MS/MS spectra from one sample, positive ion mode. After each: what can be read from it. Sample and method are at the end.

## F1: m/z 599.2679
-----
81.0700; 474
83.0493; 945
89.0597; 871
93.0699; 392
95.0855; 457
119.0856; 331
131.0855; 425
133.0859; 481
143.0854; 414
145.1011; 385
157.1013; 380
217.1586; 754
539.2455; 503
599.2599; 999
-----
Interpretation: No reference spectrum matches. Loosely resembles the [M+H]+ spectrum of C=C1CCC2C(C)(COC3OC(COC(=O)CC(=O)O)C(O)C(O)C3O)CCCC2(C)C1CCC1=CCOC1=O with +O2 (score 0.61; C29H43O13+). No confident formula. Precursor loses C2H4O2 to 539.2455. Low-mass fragments fit 157.1013 C12H13+, 145.1011 C11H13+, 143.0854 C11H11+, 131.0855 C10H11+, 119.0856 C9H11+, 95.0855 C7H11+, 93.0699 C7H9+, 89.0597 C4H9O2+, 83.0493 C5H7O+, 81.0700 C6H9+. Commonly read as 89.0597 (polyethylene glycol unit), though other structures fit. Eluted at 296 s.

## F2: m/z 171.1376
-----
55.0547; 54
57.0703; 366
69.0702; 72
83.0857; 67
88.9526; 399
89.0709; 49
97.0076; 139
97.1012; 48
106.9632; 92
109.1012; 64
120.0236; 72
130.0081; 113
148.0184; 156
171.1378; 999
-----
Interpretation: Ion formula C10H19O2+; adduct and structure open. Eluted at 299 s.

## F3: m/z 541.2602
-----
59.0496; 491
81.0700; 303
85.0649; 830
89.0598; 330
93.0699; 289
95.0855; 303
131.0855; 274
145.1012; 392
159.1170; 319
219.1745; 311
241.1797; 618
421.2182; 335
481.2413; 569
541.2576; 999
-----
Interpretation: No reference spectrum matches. Tentative formulas, best first: C22H41N2O13+ 0.37. Precursor loses C2H4O2 to 481.2413. Low-mass fragments fit 159.1170 C12H15+, 145.1012 C11H13+, 131.0855 C10H11+, 95.0855 C7H11+, 93.0699 C7H9+, 89.0598 C4H9O2+, 85.0649 C5H9O+, 81.0700 C6H9+, 59.0496 C3H7O+. Commonly read as 89.0598 (polyethylene glycol unit), though other structures fit. Eluted at 299 s.

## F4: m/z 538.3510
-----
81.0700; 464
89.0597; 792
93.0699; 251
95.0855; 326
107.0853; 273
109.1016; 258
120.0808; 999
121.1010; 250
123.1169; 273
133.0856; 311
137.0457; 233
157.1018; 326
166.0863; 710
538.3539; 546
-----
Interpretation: Likely formula C33H47NO5 ([M+H]+, ion C33H48NO5+). Class: Steroids and steroid derivatives. A better scan would help confirm this. (p = 0.75). Eluted at 292 s.
Ranked candidates: 7-oxophenylalaninolithocholic acid, CC(CCC(=O)NC(Cc1ccccc1)C(=O)O)C1CCC2C3C(=O)CC4CC(O)CCC4(C)C3CCC12C as [M+H]+, p=11%; Phe-CA, CC(CCC(=O)NC(Cc1ccccc1)C(=O)O)C1CCC2C3C(O)CC4CC(O)CCC4(C)C3CC(O)C12C as [M+H-H2O]+, p=3%; something else, p=86%
Peak assignments: 81.0700 C6H9+; 93.0699 C7H9+; 95.0855 C7H11+; 107.0853 C8H11+; 109.1016 C8H13+; 120.0808 C8H10N+; 121.1010 C9H13+; 123.1169 C9H15+; 157.1018 C12H13+; 166.0863 C9H12NO2+; 538.3539 precursor

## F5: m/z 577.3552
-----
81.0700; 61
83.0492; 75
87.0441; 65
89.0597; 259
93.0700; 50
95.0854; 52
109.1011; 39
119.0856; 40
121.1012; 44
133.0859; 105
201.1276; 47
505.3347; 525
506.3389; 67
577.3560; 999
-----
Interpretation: Ion formula probably C27H54NaO11+. (p = 0.68). Eluted at 297 s.
Ranked candidates for C27H54O11 [M+Na]+: CCCCCCCCOCCOCCOCCOCCOCCOCCOCCOCCOCCC(=O)O, p=43%; something else, p=57%
Peak assignments: 81.0700 C6H9+; 83.0492 C5H7O+; 87.0441 C4H7O2+; 89.0597 C4H9O2+; 93.0700 C7H9+; 95.0854 C7H11+; 109.1011 C8H13+; 119.0856 C9H11+; 121.1012 C9H13+; 201.1276 C14H17O+; 577.3560 precursor

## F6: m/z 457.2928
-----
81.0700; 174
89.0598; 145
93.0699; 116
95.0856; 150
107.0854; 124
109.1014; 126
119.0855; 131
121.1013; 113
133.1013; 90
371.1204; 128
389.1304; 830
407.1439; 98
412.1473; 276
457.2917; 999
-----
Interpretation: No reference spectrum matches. No confident formula. Low-mass fragments fit 121.1013 C9H13+, 119.0855 C9H11+, 109.1014 C8H13+, 107.0854 C8H11+, 95.0856 C7H11+, 93.0699 C7H9+, 89.0598 C4H9O2+, 81.0700 C6H9+. Commonly read as 89.0598 (polyethylene glycol unit), though other structures fit. Eluted at 297 s.

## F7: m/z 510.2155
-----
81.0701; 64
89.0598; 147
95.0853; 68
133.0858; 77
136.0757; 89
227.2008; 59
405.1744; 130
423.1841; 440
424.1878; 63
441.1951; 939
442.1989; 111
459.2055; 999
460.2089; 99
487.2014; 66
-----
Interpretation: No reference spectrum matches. Tentative formulas, best first: C25H36NO8S+ 0.51. Assuming C25H36NO8S+: fragments: 441.1951 C22H33O7S+, 423.1841 C22H31O6S+, 405.1744 C22H29O5S+, 227.2008 C14H27O2+, 136.0757 C8H10NO+, 95.0853 C7H11+, 89.0598 C4H9O2+, 81.0701 C6H9+. Eluted at 296 s.

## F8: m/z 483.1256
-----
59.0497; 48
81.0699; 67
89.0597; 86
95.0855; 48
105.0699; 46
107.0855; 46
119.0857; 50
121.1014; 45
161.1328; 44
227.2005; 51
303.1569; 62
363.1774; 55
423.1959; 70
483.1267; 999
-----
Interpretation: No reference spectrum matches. No confident formula. Low-mass fragments fit 161.1328 C12H17+, 121.1014 C9H13+, 119.0857 C9H11+, 107.0855 C8H11+, 105.0699 C8H9+, 95.0855 C7H11+, 89.0597 C4H9O2+, 81.0699 C6H9+, 59.0497 C3H7O+. Commonly read as 89.0597 (polyethylene glycol unit), though other structures fit. Eluted at 298 s.

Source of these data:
Organism: Homo sapiens
MS platform: Q Exactive
Study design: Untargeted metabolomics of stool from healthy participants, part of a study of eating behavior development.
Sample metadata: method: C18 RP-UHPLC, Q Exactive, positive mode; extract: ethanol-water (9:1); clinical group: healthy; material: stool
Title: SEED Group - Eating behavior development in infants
Tags: Metabolomics
